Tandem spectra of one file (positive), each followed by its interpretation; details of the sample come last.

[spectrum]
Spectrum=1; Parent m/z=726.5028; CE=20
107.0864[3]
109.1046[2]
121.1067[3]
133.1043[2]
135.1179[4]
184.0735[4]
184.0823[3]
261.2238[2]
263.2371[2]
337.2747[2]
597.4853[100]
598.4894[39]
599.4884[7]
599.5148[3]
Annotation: The ion is C40H73NO8P+. RT 3.7 min.

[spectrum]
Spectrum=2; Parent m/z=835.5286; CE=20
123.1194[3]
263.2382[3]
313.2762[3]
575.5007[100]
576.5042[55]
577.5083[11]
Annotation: A weak lead: PI 34:2, C43H79O13P, [M+H]+. Confidence 0.64. RT 3.7 min.
Peaks:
- m/z 575.5007 C37H67O4+

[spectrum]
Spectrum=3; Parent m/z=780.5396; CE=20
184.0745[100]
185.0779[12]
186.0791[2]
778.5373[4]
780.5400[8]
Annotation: The ion is C44H77NO8P+. The selected precursor is its M+2 isotope peak. RT 3.6 min.

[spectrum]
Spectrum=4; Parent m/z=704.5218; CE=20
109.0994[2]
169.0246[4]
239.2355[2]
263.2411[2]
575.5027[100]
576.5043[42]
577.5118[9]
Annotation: Tentatively CCCCCC=CCC=CCCCCCCCC(=O)OC(COC(=O)CCCCCCCCCCCCCCC)COP(=O)(O)OC or a related isomer (C38H71O8P, [M+NH4]+). Class: Glycerophospholipids. Confidence 0.51. RT 4.0 min.
Structure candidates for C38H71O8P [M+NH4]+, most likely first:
- 0.51 CCCCCC=CCC=CCCCCCCCC(=O)OC(COC(=O)CCCCCCCCCCCCCCC)COP(=O)(O)OC
- 0.05 CCCCCC=CCC=CCCCCCCCC(=O)OCC(COP(=O)(O)OC)OC(=O)CCCCCCCCCCCCCCC (in silico)
- 0.03 CCCCCCC=CCC=CCCCCCCCC(=O)OC(COC(=O)CCCCCCCCCCCCCC)COP(=O)(O)OC
- 0.41 other
Peaks:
- m/z 575.5027 C37H67O4+

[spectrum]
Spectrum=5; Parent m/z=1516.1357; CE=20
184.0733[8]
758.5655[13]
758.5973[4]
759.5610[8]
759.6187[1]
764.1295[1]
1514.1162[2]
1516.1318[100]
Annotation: The ion is C84H161N2O16P2+. Another ion of the same compound would help confirm this. RT 4.2 min.

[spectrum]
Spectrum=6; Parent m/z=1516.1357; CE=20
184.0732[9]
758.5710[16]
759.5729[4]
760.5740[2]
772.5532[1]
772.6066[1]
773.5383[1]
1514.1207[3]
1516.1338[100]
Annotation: The ion is C84H161N2O16P2+. Another ion of the same compound would help confirm this. RT 4.2 min.

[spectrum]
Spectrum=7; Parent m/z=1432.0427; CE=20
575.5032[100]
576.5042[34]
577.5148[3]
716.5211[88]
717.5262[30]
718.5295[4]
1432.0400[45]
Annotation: The ion is C78H149N2O16P2+. Another ion of the same compound would help confirm this. Some main peaks are unassigned, so the spectrum may be mixed. RT 4.2 min.

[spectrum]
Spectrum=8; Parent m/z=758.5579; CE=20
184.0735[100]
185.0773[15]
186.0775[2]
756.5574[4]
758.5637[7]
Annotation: Likely the lipid PC 34:3 (C42H78NO8P, [M+H]+). The selected precursor is its M+2 isotope peak. Confidence 0.82. RT 3.9 min.

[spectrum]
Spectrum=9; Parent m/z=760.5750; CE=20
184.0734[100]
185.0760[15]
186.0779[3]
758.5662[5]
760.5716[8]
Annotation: Likely the lipid PC 34:2 (C42H80NO8P, [M+H]+). The selected precursor is its M+2 isotope peak. Confidence 0.76. RT 4.2 min.

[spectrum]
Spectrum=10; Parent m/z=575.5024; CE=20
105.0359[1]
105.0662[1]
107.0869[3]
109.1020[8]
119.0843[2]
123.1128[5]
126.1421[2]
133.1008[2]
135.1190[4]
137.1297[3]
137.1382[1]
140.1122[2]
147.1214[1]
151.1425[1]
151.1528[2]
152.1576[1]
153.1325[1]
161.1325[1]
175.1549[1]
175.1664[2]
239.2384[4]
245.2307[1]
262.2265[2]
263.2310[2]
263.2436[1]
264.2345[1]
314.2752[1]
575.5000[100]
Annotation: Tentative composition C37H67O4+. RT 3.8 min.

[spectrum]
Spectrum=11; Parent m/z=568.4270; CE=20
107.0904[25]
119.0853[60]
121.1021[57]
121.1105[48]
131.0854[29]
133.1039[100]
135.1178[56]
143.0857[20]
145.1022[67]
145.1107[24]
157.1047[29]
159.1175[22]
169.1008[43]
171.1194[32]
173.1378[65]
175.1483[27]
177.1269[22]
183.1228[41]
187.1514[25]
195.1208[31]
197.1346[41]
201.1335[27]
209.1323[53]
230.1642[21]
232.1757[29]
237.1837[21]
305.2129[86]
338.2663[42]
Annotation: Small ions: 169.1008 C13H13+, 159.1175 C12H15+, 143.0857 C11H11+, 131.0854 C10H11+, 119.0853 C9H11+. Formula: undetermined. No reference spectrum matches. RT 3.5 min.

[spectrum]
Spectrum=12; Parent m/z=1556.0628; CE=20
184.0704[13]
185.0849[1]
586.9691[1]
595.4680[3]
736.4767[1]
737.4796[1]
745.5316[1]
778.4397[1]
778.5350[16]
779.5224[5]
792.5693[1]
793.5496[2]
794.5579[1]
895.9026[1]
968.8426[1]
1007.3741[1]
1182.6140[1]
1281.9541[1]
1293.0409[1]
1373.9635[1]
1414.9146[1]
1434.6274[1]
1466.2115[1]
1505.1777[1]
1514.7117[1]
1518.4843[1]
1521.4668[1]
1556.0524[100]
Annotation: The ion is C88H153N2O16P2+. Another ion of the same compound would help confirm this. RT 3.6 min.

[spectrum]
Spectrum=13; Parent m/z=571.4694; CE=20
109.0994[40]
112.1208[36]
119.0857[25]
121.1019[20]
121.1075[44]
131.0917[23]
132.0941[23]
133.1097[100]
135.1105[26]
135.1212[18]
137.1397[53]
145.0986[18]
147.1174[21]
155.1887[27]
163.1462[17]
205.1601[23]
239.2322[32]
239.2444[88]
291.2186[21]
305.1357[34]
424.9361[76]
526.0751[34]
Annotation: Tentative composition C37H63O4+. A better scan would help confirm this. Some main peaks are unassigned, so the spectrum may be mixed. RT 3.6 min.

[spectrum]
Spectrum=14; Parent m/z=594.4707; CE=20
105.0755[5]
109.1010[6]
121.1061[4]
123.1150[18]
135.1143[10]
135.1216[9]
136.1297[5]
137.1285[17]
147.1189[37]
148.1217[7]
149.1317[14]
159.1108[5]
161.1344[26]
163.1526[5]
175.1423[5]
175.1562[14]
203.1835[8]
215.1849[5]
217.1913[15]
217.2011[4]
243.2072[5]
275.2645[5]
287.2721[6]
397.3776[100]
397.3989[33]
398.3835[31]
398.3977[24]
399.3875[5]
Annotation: The ion is C35H64NO6+. A better scan would help confirm this. RT 3.4 min.

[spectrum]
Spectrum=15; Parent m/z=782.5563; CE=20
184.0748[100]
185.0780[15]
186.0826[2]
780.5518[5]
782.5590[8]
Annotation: Likely the lipid PC 36:5 (C44H78NO8P, [M+H]+). The selected precursor is its M+2 isotope peak. Confidence 0.89. RT 3.8 min.

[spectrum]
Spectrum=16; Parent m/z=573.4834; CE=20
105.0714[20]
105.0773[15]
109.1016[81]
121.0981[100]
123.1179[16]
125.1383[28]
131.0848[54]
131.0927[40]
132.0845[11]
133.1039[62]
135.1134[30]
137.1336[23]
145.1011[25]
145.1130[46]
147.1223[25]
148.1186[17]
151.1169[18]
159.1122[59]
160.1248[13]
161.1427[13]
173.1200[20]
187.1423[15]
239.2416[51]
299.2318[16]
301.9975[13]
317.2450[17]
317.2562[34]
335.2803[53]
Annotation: Small ions: 145.1011 C11H13+, 131.0848 C10H11+, 109.1016 C8H13+. Formula: undetermined. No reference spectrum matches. RT 3.6 min.

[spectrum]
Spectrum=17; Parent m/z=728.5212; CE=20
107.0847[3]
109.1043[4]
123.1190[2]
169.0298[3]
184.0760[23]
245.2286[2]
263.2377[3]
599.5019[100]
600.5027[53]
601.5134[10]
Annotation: Tentative composition C40H75NO8P+. Confidence 0.64. RT 3.9 min.
Peaks:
- m/z 184.0760 C12H10NO+
- m/z 599.5019 C39H67O4+

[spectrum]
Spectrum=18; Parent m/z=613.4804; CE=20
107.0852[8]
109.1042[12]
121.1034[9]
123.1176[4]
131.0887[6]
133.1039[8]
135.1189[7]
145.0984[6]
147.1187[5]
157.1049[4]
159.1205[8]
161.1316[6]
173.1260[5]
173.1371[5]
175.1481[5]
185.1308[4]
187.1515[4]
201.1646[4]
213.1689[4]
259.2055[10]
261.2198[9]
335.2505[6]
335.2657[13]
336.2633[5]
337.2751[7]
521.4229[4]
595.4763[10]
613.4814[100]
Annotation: The ion is C39H65O5+. RT 3.8 min.

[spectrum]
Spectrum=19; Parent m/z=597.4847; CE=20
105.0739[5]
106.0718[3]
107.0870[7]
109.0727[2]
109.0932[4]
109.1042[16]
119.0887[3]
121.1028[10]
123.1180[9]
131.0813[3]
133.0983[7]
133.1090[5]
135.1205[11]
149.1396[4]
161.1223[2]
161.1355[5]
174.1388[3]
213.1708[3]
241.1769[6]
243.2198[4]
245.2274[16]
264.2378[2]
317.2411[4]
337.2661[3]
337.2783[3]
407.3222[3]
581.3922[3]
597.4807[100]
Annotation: Small ions: 149.1396 C5H17N4O+, 131.0813 C5H11N2O2+. Formula: undetermined. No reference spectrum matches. RT 3.7 min.

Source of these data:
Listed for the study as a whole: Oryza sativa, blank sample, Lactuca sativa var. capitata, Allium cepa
Mass spectrometer: Waters Xevo G2 Q-Tof
Sample: tissue: leaf, stem; organism: Lactuca sativa var. capitata
Project: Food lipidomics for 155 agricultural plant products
